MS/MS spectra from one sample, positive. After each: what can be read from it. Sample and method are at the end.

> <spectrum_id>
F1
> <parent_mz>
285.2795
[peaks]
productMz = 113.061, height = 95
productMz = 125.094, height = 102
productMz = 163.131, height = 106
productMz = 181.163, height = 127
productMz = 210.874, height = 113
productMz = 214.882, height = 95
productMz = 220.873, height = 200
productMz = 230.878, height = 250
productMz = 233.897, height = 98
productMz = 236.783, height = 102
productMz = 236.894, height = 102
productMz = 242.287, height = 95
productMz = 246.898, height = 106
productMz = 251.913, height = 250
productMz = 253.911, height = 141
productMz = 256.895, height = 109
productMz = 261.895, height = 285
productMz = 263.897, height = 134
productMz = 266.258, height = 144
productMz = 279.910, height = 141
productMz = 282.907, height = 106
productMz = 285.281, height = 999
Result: Ion formula probably C18H37O2+. Much of the strong signal is not assigned to this ion. RT 523 s.

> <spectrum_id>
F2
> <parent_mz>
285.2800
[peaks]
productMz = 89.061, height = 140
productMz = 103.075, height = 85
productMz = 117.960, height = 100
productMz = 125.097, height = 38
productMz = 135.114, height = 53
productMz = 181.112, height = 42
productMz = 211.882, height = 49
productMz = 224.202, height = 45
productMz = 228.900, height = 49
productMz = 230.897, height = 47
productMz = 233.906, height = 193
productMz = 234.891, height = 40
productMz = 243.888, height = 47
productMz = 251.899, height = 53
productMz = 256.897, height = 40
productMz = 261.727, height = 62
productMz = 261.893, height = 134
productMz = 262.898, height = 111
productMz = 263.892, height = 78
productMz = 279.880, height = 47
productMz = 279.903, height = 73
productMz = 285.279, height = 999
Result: Ion formula probably C18H37O2+. RT 519 s.

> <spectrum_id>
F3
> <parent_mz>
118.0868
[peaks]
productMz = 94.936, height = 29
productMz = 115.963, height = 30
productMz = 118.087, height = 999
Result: Ion formula probably C5H12NO2+. A better scan would help confirm this. RT 478 s.

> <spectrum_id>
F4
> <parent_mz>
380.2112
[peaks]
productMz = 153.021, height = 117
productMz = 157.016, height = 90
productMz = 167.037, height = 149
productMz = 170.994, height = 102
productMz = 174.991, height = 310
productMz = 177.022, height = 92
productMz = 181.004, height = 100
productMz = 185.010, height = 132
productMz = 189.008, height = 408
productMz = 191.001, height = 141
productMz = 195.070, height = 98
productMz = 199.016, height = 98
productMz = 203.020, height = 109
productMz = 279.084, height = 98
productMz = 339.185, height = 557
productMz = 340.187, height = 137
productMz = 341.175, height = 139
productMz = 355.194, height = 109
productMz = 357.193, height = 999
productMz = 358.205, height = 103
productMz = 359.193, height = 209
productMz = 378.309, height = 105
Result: Reads as metal adduct ion. RT 459 s.

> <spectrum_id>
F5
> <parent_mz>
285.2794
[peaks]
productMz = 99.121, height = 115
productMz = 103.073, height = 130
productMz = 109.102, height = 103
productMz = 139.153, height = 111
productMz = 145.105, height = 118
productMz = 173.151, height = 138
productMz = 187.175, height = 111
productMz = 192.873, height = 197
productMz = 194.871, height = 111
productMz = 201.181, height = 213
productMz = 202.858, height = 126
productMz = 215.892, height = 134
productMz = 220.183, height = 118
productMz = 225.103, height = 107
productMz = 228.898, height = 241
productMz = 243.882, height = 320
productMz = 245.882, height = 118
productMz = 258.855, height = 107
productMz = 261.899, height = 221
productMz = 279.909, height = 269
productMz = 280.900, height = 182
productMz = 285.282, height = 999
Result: Ion formula probably C18H37O2+. Much of the strong signal is not assigned to this ion. RT 520 s.

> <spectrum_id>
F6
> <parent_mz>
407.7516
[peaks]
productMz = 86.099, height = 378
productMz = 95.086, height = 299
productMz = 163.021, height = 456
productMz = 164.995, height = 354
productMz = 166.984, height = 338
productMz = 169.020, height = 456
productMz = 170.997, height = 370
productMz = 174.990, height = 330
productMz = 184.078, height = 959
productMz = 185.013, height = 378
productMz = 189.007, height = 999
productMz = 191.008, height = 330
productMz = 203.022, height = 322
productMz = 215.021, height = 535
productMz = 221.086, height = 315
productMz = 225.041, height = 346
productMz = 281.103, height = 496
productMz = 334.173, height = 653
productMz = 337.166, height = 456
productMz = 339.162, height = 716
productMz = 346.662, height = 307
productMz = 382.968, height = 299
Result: No annotation. RT 543 s.

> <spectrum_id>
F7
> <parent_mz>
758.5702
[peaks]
productMz = 125.000, height = 41, assignment = C2H6O4P+
productMz = 184.074, height = 999, assignment = C5H15NO4P+
productMz = 185.076, height = 57
productMz = 758.569, height = 643, assignment = C42H81NO8P+ (precursor)
Result: Tentatively the lipid PC 34:2 (C42H80NO8P, [M+H]+). RT 538 s.

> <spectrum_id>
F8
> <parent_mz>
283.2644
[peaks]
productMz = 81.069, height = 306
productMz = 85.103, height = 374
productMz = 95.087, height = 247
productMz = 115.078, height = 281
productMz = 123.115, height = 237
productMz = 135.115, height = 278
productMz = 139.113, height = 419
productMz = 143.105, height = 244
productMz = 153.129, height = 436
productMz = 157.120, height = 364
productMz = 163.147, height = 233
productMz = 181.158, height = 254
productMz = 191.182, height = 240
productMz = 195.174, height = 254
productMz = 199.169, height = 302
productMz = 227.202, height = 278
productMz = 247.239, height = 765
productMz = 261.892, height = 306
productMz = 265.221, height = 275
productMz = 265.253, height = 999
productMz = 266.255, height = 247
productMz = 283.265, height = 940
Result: Ion formula C18H35O2+; adduct and structure open. A better scan would help confirm this. Much of the strong signal is not assigned to this ion. RT 460 s.

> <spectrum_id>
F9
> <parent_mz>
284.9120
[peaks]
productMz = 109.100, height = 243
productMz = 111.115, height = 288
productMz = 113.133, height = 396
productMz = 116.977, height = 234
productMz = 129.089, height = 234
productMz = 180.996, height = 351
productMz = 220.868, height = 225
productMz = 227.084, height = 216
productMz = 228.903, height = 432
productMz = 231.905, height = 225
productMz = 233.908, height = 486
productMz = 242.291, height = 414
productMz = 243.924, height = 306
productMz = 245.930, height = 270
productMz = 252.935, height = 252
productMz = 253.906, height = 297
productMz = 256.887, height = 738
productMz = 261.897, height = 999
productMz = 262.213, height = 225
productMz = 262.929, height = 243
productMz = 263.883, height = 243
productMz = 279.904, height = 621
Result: Unknown. RT 469 s.

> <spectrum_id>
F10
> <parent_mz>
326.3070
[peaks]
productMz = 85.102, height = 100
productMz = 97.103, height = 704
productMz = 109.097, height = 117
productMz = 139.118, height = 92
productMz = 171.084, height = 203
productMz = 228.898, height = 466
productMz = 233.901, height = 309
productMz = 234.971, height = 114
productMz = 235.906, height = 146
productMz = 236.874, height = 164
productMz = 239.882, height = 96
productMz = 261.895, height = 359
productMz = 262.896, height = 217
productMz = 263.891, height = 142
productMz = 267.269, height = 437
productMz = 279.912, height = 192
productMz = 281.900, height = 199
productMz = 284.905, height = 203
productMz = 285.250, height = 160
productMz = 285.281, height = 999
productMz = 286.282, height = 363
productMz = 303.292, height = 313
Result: Ion formula probably C20H40NO2+. Much of the strong signal is not assigned to this ion. RT 523 s.

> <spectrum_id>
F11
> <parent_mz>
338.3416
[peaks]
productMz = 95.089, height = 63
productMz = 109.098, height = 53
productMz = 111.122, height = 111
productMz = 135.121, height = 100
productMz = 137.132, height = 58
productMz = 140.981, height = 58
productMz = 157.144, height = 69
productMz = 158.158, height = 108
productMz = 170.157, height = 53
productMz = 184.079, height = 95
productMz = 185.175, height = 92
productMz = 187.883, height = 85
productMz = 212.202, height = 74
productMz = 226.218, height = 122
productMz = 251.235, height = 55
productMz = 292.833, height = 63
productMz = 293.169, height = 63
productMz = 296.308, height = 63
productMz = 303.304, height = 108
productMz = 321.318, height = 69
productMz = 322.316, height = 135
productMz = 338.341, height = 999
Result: Ion formula probably C22H44NO+. RT 545 s.

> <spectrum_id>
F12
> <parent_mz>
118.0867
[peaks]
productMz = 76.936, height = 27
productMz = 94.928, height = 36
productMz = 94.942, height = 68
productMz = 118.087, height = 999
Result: Ion formula probably C5H12NO2+. RT 511 s.

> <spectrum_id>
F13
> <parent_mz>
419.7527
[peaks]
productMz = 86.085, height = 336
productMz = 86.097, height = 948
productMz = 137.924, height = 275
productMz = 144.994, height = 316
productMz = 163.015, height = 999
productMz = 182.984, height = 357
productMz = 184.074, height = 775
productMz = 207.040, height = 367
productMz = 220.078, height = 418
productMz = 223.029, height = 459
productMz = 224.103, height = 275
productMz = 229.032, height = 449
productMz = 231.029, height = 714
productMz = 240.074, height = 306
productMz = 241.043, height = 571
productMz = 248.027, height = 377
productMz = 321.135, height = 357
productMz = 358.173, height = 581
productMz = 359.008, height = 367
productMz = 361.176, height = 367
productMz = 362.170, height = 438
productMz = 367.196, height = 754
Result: No confident match or formula. RT 480 s.

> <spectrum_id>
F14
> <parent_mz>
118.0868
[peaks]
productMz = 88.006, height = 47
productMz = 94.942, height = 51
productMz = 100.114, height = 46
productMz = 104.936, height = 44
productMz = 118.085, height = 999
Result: Ion formula probably C5H12NO2+. RT 508 s.

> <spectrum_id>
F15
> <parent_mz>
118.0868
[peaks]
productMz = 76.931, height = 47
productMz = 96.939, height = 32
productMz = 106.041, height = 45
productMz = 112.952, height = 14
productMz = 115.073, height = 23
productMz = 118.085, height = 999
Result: Ion formula probably C5H12NO2+. RT 474 s.

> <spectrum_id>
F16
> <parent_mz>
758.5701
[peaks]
productMz = 184.074, height = 999, assignment = C5H15NO4P+
productMz = 185.076, height = 80
productMz = 758.572, height = 576, assignment = C42H81NO8P+ (precursor)
Result: Tentatively the lipid PC 34:2 (C42H80NO8P, [M+H]+). RT 537 s.

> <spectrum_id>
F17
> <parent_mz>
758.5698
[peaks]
productMz = 184.074, height = 999, assignment = C5H15NO4P+
productMz = 185.078, height = 58
productMz = 758.573, height = 623, assignment = C42H81NO8P+ (precursor)
Result: Tentatively the lipid PC 34:2 (C42H80NO8P, [M+H]+). RT 541 s.

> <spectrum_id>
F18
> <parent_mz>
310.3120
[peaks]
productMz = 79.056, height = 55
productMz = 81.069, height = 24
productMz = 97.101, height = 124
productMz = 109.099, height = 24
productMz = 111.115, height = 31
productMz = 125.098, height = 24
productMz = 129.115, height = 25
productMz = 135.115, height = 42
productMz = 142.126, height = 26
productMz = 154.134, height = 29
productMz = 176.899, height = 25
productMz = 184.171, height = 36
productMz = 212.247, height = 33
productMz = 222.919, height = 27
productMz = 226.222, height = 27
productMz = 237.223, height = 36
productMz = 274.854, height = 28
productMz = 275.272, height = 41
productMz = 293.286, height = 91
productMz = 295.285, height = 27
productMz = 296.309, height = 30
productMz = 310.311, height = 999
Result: Likely the lipid FA 20:1 amide (C20H39NO, [M+H]+). RT 469 s.

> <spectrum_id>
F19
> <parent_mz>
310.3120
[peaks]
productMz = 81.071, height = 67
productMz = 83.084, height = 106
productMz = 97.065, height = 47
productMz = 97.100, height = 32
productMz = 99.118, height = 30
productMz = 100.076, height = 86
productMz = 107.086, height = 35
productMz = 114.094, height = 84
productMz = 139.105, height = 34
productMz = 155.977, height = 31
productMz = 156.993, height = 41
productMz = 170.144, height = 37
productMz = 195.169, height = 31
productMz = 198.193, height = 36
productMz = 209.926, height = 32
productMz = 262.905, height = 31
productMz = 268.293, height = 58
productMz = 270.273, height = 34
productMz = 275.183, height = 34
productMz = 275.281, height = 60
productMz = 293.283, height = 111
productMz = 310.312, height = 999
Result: Ion formula probably C20H40NO+. RT 468 s.

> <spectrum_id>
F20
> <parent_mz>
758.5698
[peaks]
productMz = 184.074, height = 999, assignment = C5H15NO4P+
productMz = 185.078, height = 89
productMz = 758.571, height = 551, assignment = C42H81NO8P+ (precursor)
Result: Tentatively the lipid PC 34:2 (C42H80NO8P, [M+H]+). RT 536 s.

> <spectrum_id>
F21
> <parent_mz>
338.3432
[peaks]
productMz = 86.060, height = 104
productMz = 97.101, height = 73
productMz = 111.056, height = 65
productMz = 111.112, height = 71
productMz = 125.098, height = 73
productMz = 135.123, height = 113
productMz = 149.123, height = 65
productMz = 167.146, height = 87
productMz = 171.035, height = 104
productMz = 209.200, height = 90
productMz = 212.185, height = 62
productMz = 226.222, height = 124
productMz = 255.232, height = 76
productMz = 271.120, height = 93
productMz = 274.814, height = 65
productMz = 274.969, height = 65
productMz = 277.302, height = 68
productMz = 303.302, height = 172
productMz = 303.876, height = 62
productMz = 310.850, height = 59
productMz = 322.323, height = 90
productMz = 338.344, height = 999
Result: Ion formula C22H44NO+; adduct and structure open. A better scan would help confirm this. RT 543 s.

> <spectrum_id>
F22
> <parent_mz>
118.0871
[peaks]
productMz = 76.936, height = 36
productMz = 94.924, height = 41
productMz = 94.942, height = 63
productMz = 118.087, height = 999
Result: Ion formula probably C5H12NO2+. RT 477 s.

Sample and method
Organism or sample type: Mus musculus
Acquired on: Bruker impact HD (Q-TOF)
Material: serum
Time: embryonic day 17.5
Data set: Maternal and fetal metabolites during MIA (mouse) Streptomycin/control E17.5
Keywords: microbiome, fetomaternal, pregnancy, antibiotics
